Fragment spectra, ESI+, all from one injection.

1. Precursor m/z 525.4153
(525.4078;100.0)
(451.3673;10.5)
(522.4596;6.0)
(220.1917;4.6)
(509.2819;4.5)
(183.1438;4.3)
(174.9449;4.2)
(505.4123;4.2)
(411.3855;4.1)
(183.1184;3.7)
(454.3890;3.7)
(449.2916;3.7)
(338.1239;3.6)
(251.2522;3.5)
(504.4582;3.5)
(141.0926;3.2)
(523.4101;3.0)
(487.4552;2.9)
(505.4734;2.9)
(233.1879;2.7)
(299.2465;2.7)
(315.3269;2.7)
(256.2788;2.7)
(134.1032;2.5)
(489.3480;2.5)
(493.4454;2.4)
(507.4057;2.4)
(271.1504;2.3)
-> Neutral losses: H2O to 507.4057, HF to 505.4123. Fragments with one fitting formula: 141.0926 C8H13O2+. Retention 9.2 min.

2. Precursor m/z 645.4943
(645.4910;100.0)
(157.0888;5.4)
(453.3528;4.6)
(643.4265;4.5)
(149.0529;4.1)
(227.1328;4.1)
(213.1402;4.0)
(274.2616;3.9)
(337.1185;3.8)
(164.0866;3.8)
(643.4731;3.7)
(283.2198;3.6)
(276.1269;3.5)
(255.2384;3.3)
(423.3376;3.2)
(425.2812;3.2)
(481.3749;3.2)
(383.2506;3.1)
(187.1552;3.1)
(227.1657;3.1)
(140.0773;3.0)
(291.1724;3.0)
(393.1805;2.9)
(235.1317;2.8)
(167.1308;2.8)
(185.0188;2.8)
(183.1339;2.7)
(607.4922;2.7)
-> Tentative composition C34H70NaO9+. Another ion of the same compound would help confirm this. Retention 8.5 min.

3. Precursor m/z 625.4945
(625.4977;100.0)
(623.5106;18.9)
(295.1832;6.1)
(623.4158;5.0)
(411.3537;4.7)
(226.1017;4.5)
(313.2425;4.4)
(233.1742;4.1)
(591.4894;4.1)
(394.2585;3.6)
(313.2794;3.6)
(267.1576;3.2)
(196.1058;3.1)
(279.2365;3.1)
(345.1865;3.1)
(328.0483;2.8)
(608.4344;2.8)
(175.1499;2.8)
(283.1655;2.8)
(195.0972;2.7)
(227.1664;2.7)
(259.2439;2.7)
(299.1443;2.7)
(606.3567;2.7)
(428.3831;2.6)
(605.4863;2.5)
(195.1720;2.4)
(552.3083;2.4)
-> Neutral losses: HF to 605.4863. Retention 9.6 min.

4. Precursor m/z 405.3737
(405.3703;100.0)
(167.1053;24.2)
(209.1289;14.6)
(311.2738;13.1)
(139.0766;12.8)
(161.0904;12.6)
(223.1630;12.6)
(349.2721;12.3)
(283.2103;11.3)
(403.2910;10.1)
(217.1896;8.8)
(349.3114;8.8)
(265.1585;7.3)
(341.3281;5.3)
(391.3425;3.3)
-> Neutral losses: C4H8 to 349.3114. Fragments with one fitting formula: 161.0904 C6H13N2O3+. Retention 9.4 min.

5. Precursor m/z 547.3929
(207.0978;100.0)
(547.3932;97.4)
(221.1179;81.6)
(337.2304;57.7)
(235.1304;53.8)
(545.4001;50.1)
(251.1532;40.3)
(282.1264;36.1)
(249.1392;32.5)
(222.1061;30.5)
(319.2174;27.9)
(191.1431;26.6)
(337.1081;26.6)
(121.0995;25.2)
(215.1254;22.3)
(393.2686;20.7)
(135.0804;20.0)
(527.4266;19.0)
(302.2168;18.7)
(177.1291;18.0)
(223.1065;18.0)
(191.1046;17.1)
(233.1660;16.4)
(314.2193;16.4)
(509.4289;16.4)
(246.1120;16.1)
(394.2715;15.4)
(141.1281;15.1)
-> Candidate ion formulas, none certain: C28H55N2O8+ (77% of fragment height). Retention 8.1 min.

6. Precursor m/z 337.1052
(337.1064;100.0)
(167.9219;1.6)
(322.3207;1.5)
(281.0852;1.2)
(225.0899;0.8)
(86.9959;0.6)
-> The ion is C18H18NaO5+. Another ion of the same compound would help confirm this. Retention 9.8 min.

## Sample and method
Sample origin: Homo sapiens
Mass spectrometer: maXis
Run details: treatment: decomposition of donor body outdoors; material: skin swab; extract: 80% methanol; clinical group: deceased; method: reverse phase C18, positive ESI, maXis II
Study: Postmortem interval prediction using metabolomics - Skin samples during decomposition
